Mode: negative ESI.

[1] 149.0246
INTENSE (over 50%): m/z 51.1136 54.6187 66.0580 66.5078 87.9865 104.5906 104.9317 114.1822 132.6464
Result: Best ion formula, uncertain: C8H5O3-. Some main peaks are unassigned, so the spectrum may be mixed. RT 648 s. CE 40.

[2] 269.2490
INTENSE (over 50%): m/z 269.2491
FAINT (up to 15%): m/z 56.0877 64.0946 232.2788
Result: Best ion formula, uncertain: C17H33O2-. RT 649 s. CE 40.

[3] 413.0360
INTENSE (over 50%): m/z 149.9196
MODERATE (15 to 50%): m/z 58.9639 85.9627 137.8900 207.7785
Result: Reads as inorganic or metal-containing ion. RT 649 s. CE 40.

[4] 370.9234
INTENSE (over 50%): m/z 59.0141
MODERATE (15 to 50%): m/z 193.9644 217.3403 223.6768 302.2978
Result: Reads as inorganic or metal-containing ion. This scan alone may not settle the call. RT 650 s. CE 40.

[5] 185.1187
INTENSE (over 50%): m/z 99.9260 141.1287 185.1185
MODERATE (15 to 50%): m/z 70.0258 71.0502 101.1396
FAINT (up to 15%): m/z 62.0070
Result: Ion C10H17O3-, likely [M-H]- of C10H18O3; structure open. RT 651 s. CE 40.

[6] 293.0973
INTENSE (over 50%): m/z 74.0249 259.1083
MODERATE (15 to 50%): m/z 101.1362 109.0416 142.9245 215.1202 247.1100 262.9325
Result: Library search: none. No confident formula. RT 651 s. CE 40.

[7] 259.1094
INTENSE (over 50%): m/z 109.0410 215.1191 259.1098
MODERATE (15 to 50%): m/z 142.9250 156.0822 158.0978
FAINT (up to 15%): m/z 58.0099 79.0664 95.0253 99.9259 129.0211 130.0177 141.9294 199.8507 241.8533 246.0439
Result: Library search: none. Tentative formulas, best first: C14H15N2O3- (55% of fragment height). Top candidate: [M-H]- of C14H16N2O3. Assuming C14H15N2O3-: fragment formulas: 215.1191 C13H15N2O-, 158.0978 C11H12N-, 156.0822 C11H10N-, 109.0410 C5H5N2O-, 95.0253 C4H3N2O-. Losses from the precursor: CO2 to 215.1191. RT 651 s. CE 40.

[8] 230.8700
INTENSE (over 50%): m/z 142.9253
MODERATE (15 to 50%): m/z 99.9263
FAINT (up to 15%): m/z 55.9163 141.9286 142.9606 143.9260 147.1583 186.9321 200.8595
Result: Reads as inorganic or metal-containing ion. The spectrum may be mixed. RT 652 s. CE 40.

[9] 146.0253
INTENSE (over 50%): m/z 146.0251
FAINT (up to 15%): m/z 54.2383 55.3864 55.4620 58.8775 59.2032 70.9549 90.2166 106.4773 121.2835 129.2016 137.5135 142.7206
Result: Best ion formula, uncertain: C8H4NO2-. This scan alone may not settle the call. RT 653 s. CE 40.

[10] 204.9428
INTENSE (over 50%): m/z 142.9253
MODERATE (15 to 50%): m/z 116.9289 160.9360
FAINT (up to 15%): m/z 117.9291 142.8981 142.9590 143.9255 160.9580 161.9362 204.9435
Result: Reads as inorganic or metal-containing ion. RT 655 s. CE 40.

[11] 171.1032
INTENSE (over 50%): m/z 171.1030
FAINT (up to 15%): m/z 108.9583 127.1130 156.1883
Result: Ion formula C9H15O3-; adduct and structure open. RT 655 s. CE 40.

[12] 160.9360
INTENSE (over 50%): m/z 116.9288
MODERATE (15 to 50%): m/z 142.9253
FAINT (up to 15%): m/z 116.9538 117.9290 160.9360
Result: Reads as inorganic or metal-containing ion. RT 656 s. CE 40.

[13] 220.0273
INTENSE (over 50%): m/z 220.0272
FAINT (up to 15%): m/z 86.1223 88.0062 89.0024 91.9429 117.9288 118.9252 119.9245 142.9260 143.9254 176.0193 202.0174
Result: Reads as inorganic or metal-containing ion. This scan alone may not settle the call. RT 657 s. CE 40.

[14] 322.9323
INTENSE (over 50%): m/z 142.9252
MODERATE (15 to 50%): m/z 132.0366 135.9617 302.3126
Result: Reads as inorganic or metal-containing ion. RT 657 s. CE 40.

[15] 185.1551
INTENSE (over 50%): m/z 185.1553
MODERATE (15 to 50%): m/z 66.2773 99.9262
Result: Ion formula C11H21O2-; adduct and structure open. This scan alone may not settle the call. RT 658 s. CE 40.

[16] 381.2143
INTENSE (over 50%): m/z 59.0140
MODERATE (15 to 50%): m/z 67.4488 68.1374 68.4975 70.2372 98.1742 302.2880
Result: Best ion formula, uncertain: C17H33O9-. This scan alone may not settle the call. Some main peaks are unassigned, so the spectrum may be mixed. RT 658 s. CE 40.

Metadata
Species: Mus musculus
Mass spectrometer: Thermo Q Exactive HF hybrid Orbitrap
Material: anterior cingulate cortex
Genotype: FMR1 knockout
This injection: chromatography: Reversed phase; Thermo Hypersil GOLD aQ (100 x 2.1mm,1.9um); treatment: KO
Data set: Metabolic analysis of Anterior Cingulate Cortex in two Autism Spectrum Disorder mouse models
